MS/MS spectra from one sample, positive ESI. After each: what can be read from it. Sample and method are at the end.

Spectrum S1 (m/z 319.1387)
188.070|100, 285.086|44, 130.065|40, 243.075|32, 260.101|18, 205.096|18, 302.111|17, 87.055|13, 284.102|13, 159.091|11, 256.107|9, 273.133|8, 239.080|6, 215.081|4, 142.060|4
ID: [M+H]+ of C15H18N4O4; probably Asn-Trp, NC(=O)CC(N)C(=O)NC(Cc1c[nH]c2ccccc12)C(=O)O or a near isomer. Likely class: Carboxylic acids and derivatives. Elutes at 9.3 min.
Peak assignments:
  284.102 C15H14N3O3+ (loss of H2O + NH3)
  273.133 C14H17N4O2+ (loss of CH2O2)
  256.107 C14H14N3O2+ (loss of CH5NO2)
  243.075 C13H11N2O3+ (loss of C2H8N2O)
  239.080 C14H11N2O2+ (loss of CH8N2O2)
  215.081 C12H11N2O2+
  205.096 C11H13N2O2+
  188.070 C11H10NO2+
  159.091 C10H11N2+
  142.060 C5H8N3O2+
  130.065 C9H8N+
  87.055 C3H7N2O+
Ranked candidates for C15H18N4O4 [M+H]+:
  Asn-Trp, NC(=O)CC(N)C(=O)NC(Cc1c[nH]c2ccccc12)C(=O)O, p=0.72
  other, p=0.28

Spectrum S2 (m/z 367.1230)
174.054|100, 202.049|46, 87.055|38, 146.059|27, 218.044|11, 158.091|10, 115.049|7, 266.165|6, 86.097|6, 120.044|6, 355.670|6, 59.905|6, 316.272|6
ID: Formula candidates: C15H19N4O7+ 0.64. The first would be C15H18N4O7 as [M+H]+. If C15H19N4O7+: fragment formulas: 218.044 C11H8NO4+, 202.049 C11H8NO3+, 174.054 C10H8NO2+, 158.091 C6H12N3O2+, 146.059 C9H8NO+, 120.044 C7H6NO+, 115.049 C4H7N2O2+, 87.055 C3H7N2O+, 86.097 C5H12N+. Elutes at 9.3 min.

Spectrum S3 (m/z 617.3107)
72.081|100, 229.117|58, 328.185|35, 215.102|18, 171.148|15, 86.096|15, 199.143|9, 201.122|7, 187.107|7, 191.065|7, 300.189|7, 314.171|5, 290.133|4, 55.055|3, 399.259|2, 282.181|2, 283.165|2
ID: By mass alone: 86.096 C5H12N+, 72.081 C4H10N+. Elutes at 9.3 min.

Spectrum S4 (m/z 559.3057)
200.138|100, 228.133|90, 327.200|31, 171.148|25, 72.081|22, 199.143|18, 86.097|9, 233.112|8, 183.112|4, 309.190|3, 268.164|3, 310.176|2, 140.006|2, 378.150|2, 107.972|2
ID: By mass alone: 86.097 C5H12N+, 72.081 C4H10N+. Elutes at 9.4 min.

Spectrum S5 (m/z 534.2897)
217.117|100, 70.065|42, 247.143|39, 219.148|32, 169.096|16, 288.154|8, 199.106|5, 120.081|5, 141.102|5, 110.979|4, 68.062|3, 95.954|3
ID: By mass alone: 70.065 C4H8N+. Possible markers: 70.065 (proline immonium). Elutes at 9.4 min.

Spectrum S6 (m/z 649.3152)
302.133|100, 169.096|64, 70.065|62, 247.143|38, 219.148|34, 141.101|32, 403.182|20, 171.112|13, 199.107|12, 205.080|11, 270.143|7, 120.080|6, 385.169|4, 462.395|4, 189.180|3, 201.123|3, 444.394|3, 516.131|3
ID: By mass alone: 120.080 C8H10N+, 70.065 C4H8N+. Possible markers: 70.065 (proline immonium). Elutes at 9.4 min.

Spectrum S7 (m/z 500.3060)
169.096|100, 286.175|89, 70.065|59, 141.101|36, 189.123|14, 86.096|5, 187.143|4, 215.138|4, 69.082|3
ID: Best ion formula, uncertain: C23H42N5O7+. Elutes at 9.5 min.
Peak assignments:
  286.175 C13H24N3O4+
  189.123 C8H17N2O3+
  187.143 C9H19N2O2+
  169.096 C8H13N2O2+
  141.101 C7H13N2O+
  86.096 C5H12N+
  70.065 C4H8N+
Ranked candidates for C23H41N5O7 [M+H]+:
  CCC(C)C(NC(=O)C(NC(=O)C(C)NC(=O)C1CCCN1)C(C)O)C(=O)NC(C(=O)O)C(C)C (in silico), p=0.07
  CC(C)C(NC(=O)C(N)C(C)O)C(=O)N1CCCC1C(=O)N(C)CC(=O)N(C)C(C(=O)O)C(C)C, p=0.05
  other, p=0.88

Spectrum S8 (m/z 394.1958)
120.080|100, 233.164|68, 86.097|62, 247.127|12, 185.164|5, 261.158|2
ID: Tentatively Ile-Phe-Asp, CCC(C)C(N)C(=O)NC(Cc1ccccc1)C(=O)NC(CC(=O)O)C(=O)O or a related isomer (C19H27N3O6, [M+H]+). Likely class: Carboxylic acids and derivatives. Elutes at 9.5 min.
Peak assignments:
  247.127 C10H19N2O5+
  233.164 C14H21N2O+
  185.164 C10H21N2O+
  120.080 C8H10N+
  86.097 C5H12N+
Ranked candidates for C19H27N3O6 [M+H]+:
  Ile-Phe-Asp, CCC(C)C(N)C(=O)NC(Cc1ccccc1)C(=O)NC(CC(=O)O)C(=O)O, p=0.50
  Leu-Phe-Asp, CC(C)CC(N)C(=O)NC(Cc1ccccc1)C(=O)NC(CC(=O)O)C(=O)O, p=0.09
  other, p=0.41

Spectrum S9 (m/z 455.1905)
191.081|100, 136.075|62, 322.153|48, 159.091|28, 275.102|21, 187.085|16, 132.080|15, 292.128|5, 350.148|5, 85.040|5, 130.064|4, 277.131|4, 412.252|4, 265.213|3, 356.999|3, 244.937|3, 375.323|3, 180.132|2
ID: Best ion formula, uncertain: C23H27N4O6+. Elutes at 9.5 min.
Peak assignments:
  350.148 C20H20N3O3+
  322.153 C16H22N2O5+•
  292.128 C14H18N3O4+
  275.102 C14H15N2O4+
  191.081 C10H11N2O2+
  187.085 C11H11N2O+
  159.091 C10H11N2+
  136.075 C8H10NO+
  132.080 C9H10N+
  130.064 C9H8N+
  85.040 C3H5N2O+
Ranked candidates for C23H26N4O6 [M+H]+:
  NC(Cc1ccc(O)cc1)C(=O)NC(Cc1c[nH]c2ccccc12)C(=O)NC(CO)C(=O)O, p=0.34
  NC(Cc1c[nH]c2ccccc12)C(=O)NC(Cc1ccc(O)cc1)C(=O)NC(CO)C(=O)O, p=0.14
  NC(CO)C(=O)NC(Cc1ccc(O)cc1)C(=O)NC(Cc1c[nH]c2ccccc12)C(=O)O, p=0.03
  other, p=0.49

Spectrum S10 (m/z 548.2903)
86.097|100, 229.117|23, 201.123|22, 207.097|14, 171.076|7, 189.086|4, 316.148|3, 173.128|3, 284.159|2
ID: Best ion formula, uncertain: C23H42N5O10+. Elutes at 9.5 min.
Peak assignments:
  229.117 C8H15N5O3+•
  207.097 C7H15N2O5+
  201.123 C9H17N2O3+
  171.076 C7H11N2O3+
  86.097 C5H12N+
Ranked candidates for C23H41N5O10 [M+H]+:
  CCC(C)C(N)C(=O)NC(CC(=O)O)C(=O)NC(CC(C)C)C(=O)NC(C(=O)NC(CO)C(=O)O)C(C)O, p=0.16
  other, p=0.84

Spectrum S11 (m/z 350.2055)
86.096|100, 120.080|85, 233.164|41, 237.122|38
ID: C18H28N3O4+; most likely C18H27N3O4 as [M+H]+. No structure assigned. Elutes at 9.6 min.
Peak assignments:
  237.122 C12H17N2O3+
  233.164 C14H21N2O+
  120.080 C8H10N+
  86.096 C5H12N+
Ranked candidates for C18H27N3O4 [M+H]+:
  Ile-Phe-Ala, CCC(C)C(N)C(=O)NC(Cc1ccccc1)C(=O)NC(C)C(=O)O, p=0.13
  Leu-Phe-Ala, CC(C)CC(N)C(=O)NC(Cc1ccccc1)C(=O)NC(C)C(=O)O, p=0.10
  CCC(C)C(N)C(=O)NC(Cc1ccccc1)C(=O)NCC(=O)OC (in silico), p=0.07
  Phe-Leu-Ala, CC(C)CC(NC(=O)C(N)Cc1ccccc1)C(=O)NC(C)C(=O)O, p=0.05
  other, p=0.65

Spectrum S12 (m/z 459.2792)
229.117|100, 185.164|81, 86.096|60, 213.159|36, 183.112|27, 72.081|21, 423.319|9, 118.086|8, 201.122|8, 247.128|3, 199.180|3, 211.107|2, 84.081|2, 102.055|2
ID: C21H39N4O7+; most likely C21H38N4O7 as [M+H]+. No structure assigned. Elutes at 9.6 min.
Peak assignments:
  229.117 C10H17N2O4+
  213.159 C11H21N2O2+
  201.122 C9H17N2O3+
  185.164 C10H21N2O+
  183.112 C9H15N2O2+
  118.086 C5H12NO2+
  86.096 C5H12N+
  72.081 C4H10N+

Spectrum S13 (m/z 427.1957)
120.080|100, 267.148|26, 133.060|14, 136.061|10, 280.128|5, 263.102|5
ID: Tentatively Phe-Phe-Asn, NC(=O)CC(NC(=O)C(Cc1ccccc1)NC(=O)C(N)Cc1ccccc1)C(=O)O or a related isomer (C22H26N4O5, [M+H]+). Likely class: Polypeptides. Elutes at 9.6 min.
Peak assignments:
  280.128 C13H18N3O4+
  267.148 C17H19N2O+
  263.102 C13H15N2O4+
  133.060 C4H9N2O3+
  120.080 C8H10N+
Ranked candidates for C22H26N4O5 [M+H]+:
  Phe-Phe-Asn, NC(=O)CC(NC(=O)C(Cc1ccccc1)NC(=O)C(N)Cc1ccccc1)C(=O)O, p=0.57
  other, p=0.43

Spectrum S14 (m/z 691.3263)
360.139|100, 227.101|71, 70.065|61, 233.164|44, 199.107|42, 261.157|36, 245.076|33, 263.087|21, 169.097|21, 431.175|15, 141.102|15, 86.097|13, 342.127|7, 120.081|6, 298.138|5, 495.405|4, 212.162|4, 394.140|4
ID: Best ion formula, uncertain: C32H47N6O11+. Elutes at 9.7 min.
Peak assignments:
  431.175 C17H27N4O9+
  342.127 C26H16N+
  263.087 C9H15N2O7+
  245.076 C9H13N2O6+
  233.164 C14H21N2O+
  227.101 C10H15N2O4+
  199.107 C9H15N2O3+
  169.097 C8H13N2O2+
  141.102 C7H13N2O+
  120.081 C8H10N+
  86.097 C5H12N+
  70.065 C4H8N+
Ranked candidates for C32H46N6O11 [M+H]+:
  CCC(C)C(NC(=O)C(N)Cc1ccccc1)C(=O)N1CCCC1C(=O)NC(CCC(=O)O)C(=O)NC(C)C(=O)NC(CC(=O)O)C(=O)O (in silico), p=0.13
  other, p=0.87

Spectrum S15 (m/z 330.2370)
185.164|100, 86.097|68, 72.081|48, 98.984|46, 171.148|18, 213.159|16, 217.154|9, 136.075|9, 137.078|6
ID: Tentatively Ile-Val-Val, CCC(C)C(N)C(=O)NC(C(=O)NC(C(=O)O)C(C)C)C(C)C or a related isomer (C16H31N3O4, [M+H]+). Likely class: Polypeptides. Elutes at 9.7 min.
Peak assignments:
  217.154 C10H21N2O3+
  213.159 C11H21N2O2+
  185.164 C10H21N2O+
  171.148 C9H19N2O+
  136.075 C8H10NO+
  86.097 C5H12N+
  72.081 C4H10N+
Ranked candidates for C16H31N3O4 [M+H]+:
  Ile-Val-Val, CCC(C)C(N)C(=O)NC(C(=O)NC(C(=O)O)C(C)C)C(C)C, p=0.66
  Leu-Val-Val, CC(C)CC(N)C(=O)NC(C(=O)NC(C(=O)O)C(C)C)C(C)C, p=0.06
  other, p=0.28

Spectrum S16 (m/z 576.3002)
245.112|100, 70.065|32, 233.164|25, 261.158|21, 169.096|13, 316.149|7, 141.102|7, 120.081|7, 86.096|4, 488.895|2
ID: Best ion formula, uncertain: C28H42N5O8+. Elutes at 9.7 min.
Peak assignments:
  316.149 C13H22N3O6+
  261.158 C13H19N5O+•
  245.112 C10H17N2O5+
  233.164 C14H21N2O+
  169.096 C8H13N2O2+
  141.102 C7H13N2O+
  120.081 C8H10N+
  86.096 C5H12N+
  70.065 C4H8N+
Ranked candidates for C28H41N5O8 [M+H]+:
  CC(C)CC(NC(=O)C(Cc1ccccc1)NC(=O)C(C)N)C(=O)N1CCCC1C(=O)NC(CCC(=O)O)C(=O)O (in silico), p=0.10
  CC(C)CC(NC(=O)C(N)Cc1ccccc1)C(=O)NC(C)C(=O)NC(CCC(=O)O)C(=O)N1CCCC1C(=O)O (in silico), p=0.05
  other, p=0.85

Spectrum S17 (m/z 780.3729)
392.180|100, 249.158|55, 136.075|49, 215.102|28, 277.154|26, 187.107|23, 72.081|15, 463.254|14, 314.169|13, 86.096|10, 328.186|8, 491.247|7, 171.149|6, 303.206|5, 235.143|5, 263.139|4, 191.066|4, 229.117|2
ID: By mass alone: 171.149 C9H19N2O+, 86.096 C5H12N+, 72.081 C4H10N+. Elutes at 10.2 min.

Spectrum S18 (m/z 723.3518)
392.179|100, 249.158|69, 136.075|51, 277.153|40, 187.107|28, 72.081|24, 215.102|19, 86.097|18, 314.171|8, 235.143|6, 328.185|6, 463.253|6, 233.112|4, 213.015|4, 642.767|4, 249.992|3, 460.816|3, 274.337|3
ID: By mass alone: 86.097 C5H12N+, 72.081 C4H10N+. Possible markers: 86.097 (leucine or isoleucine immonium). Formula candidates: C32H55N2O16+ 0.19. Elutes at 10.2 min.

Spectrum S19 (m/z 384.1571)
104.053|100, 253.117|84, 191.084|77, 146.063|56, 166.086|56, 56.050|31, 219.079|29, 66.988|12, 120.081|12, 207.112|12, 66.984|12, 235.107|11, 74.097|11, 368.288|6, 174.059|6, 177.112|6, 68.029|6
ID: [M+H]+ of C17H25N3O5S; probably Met-Ser-Phe, CSCCC(N)C(=O)NC(CO)C(=O)NC(Cc1ccccc1)C(=O)O or a near isomer. Likely class: Polypeptides. Elutes at 10.3 min.
Peak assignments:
  235.107 C12H15N2O3+
  207.112 C11H15N2O2+
  191.084 C7H15N2O2S+
  174.059 C7H12NO2S+
  166.086 C9H12NO2+
  146.063 C6H12NOS+
  120.081 C8H10N+
  104.053 C4H10NS+
  74.097 C4H12N+
  66.984 H3O2S+
  56.050 C3H6N+
Ranked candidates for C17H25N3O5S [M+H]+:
  Met-Ser-Phe, CSCCC(N)C(=O)NC(CO)C(=O)NC(Cc1ccccc1)C(=O)O, p=0.80
  other, p=0.20

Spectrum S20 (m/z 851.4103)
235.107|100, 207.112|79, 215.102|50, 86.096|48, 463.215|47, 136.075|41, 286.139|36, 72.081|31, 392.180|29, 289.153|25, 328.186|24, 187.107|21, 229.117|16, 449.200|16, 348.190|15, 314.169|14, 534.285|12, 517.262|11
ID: By mass alone: 136.075 C8H10NO+, 86.096 C5H12N+, 72.081 C4H10N+. Possible markers: 136.075 (tyrosine immonium), 86.096 (leucine or isoleucine immonium). Elutes at 10.5 min.

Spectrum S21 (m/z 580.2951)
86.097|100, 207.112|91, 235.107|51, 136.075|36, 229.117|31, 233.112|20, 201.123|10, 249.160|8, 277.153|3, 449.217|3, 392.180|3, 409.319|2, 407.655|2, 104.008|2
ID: Best ion formula, uncertain: C27H42N5O9+. Elutes at 10.5 min.
Peak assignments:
  249.160 C14H21N2O2+
  235.107 C12H15N2O3+
  229.117 C10H17N2O4+
  207.112 C11H15N2O2+
  201.123 C9H17N2O3+
  136.075 C8H10NO+
  86.097 C5H12N+

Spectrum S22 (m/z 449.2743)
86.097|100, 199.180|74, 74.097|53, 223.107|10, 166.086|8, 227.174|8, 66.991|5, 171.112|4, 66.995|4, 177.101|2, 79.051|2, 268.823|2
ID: Tentatively CCC(C)C(N)C(=O)NC(C(=O)NCC(=O)NC(Cc1ccccc1)C(=O)O)C(C)CC or a related isomer (C23H36N4O5, [M+H]+). Elutes at 11.5 min.
Peak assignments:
  227.174 C12H23N2O2+
  223.107 C11H15N2O3+
  199.180 C11H23N2O+
  171.112 C8H15N2O2+
  166.086 C9H12NO2+
  86.097 C5H12N+
  74.097 C4H12N+
Ranked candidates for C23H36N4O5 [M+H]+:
  CCC(C)C(N)C(=O)NC(C(=O)NCC(=O)NC(Cc1ccccc1)C(=O)O)C(C)CC, p=0.34
  CC(C)CC(N)C(=O)NC(CC(C)C)C(=O)NCC(=O)NC(Cc1ccccc1)C(=O)O, p=0.04
  CCC(C)C(NC(=O)C(N)CC(C)C)C(=O)NCC(=O)NC(Cc1ccccc1)C(=O)O (in silico), p=0.04
  other, p=0.58

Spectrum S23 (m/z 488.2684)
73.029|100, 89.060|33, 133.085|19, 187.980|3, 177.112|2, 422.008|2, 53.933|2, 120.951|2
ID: Best ion formula, uncertain: C20H42NO12+. Elutes at 11.6 min.
Peak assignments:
  133.085 C6H13O3+
  89.060 C4H9O2+
  73.029 C3H5O2+
Ranked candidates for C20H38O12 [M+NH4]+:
  O=COCCOCCOCCOCCOCCOCCOCCOCCOCCOC=O (in silico), p=0.12
  O=C(O)CCOCCOCCOCCOCCOCCOCCOCCOCCC(=O)O, p=0.07
  other, p=0.81

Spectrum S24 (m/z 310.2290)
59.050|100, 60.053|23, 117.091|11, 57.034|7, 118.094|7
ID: By mass alone: 59.050 C3H7O+, 57.034 C3H5O+. Elutes at 11.7 min.

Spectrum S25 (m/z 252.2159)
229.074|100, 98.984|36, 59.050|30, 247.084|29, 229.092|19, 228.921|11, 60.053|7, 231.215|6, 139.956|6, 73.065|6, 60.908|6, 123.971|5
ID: Best ion formula, uncertain: C12H30NO4+. The call may need more than this one scan. Some main peaks are unassigned, so the spectrum may be mixed. Elutes at 11.9 min.

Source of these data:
Organism: Pseudovibrio ascidiaceicola
Acquired on: Q Exactive Plus
Preparation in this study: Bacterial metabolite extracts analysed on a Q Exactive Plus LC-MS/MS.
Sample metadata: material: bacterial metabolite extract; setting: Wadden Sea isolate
Study: microbeMASST submission MPI Bremen
MassIVE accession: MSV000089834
